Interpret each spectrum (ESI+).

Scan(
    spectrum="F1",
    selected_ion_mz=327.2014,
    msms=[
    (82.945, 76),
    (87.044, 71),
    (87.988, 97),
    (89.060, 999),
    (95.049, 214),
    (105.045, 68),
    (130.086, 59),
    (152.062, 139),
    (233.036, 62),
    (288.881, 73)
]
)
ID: Likely heptaethylene glycol, OCCOCCOCCOCCOCCOCCOCCO (C14H30O8, [M+H]+). Confidence 0.87. CE 60.
Candidates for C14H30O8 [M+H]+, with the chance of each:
heptaethylene glycol, OCCOCCOCCOCCOCCOCCOCCO 0.87
other 0.13
Fragment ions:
87.044 = C4H7O2+
89.060 = C4H9O2+
95.049 = C6H7O+

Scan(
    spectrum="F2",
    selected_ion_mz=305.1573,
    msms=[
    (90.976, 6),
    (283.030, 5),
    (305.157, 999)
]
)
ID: Ion formula probably C12H26NaO7+. Another ion of the same compound would help confirm this. CE 30.

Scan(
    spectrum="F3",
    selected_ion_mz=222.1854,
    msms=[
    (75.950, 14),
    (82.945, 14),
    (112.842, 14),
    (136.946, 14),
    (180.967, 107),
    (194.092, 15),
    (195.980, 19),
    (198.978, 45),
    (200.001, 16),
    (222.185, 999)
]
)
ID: Ion formula probably C14H24NO+. CE 10.

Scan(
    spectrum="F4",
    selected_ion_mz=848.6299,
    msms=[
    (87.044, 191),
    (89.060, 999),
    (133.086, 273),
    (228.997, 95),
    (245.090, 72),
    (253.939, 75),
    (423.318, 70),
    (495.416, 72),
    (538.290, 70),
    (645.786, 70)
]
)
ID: Fragments with one fitting formula: 133.086 C6H13O3+, 89.060 C4H9O2+, 87.044 C4H7O2+. CE 40.

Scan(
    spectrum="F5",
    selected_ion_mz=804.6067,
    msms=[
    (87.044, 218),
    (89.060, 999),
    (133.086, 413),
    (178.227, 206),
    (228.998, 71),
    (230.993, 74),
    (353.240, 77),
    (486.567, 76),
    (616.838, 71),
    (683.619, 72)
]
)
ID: Fragments with one fitting formula: 133.086 C6H13O3+, 89.060 C4H9O2+, 87.044 C4H7O2+. CE 40.

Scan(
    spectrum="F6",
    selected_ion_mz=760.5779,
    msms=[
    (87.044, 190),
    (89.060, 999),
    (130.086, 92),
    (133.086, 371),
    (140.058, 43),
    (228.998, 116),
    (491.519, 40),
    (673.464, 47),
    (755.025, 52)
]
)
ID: Ion C38H82NO13+, likely [M+NH4]+ of C38H78O13; structure open. Confidence 0.79. CE 40.
Candidates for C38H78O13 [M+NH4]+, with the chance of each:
CCCCCCCCCCCCCCOCCOCCOCCOCCOCCOCCOCCOCCOCCOCCOCCOCCO 0.49
CCCCCCCCCCCCOCCOCCOCCOCCOCCOCCOCCOCCOCCOCCOCCOCCOCC 0.05
other 0.46
Fragment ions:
87.044 = C4H7O2+
89.060 = C4H9O2+
133.086 = C6H13O3+

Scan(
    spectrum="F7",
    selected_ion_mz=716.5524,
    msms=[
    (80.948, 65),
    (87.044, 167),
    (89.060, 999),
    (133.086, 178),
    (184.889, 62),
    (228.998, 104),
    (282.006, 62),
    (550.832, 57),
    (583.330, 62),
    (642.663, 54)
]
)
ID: Ion formula probably C36H78NO12+. The call may need more than this one scan. Confidence 0.62. CE 50.
Candidates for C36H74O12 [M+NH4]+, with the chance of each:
CCCCCCCCCCCCCCOCCOCCOCCOCCOCCOCCOCCOCCOCCOCCOCCO 0.24
other 0.76
Fragment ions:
87.044 = C4H7O2+
89.060 = C4H9O2+
133.086 = C6H13O3+

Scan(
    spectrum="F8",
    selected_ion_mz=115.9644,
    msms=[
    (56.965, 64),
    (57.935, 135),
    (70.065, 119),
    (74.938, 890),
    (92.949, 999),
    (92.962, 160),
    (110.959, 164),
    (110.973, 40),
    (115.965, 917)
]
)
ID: Reads as inorganic or metal-containing ion. Confidence 0.80. CE 25.

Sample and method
Organism listed for the study: Homo sapiens
Data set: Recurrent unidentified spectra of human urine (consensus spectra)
